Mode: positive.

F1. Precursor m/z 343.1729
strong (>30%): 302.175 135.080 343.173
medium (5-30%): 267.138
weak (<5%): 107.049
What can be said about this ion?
Composition C15H28NaO7+; not identified further. Another ion of the same compound would help confirm this. Eluted at 6.1 min.

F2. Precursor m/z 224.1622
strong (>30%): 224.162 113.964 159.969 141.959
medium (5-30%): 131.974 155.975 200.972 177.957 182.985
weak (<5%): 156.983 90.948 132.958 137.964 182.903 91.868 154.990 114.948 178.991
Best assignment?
Reads as inorganic or metal-containing ion. Estimated probability 0.80. Eluted at 6.0 min.

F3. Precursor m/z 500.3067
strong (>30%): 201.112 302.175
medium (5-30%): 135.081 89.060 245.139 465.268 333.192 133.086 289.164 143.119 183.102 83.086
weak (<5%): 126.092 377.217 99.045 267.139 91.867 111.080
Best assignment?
Ion C22H46NO11+, likely [M+NH4]+ of C22H42O11; structure open. Estimated probability 0.83. Eluted at 6.0 min.
Peak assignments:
83.086 C6H11+
89.060 C4H9O2+
133.086 C6H13O3+
135.081 C9H11O+
183.102 C10H15O3+
201.112 C10H17O4+
245.139 C12H21O5+

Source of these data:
Acquired on: Q Exactive
Run type: blank
Study: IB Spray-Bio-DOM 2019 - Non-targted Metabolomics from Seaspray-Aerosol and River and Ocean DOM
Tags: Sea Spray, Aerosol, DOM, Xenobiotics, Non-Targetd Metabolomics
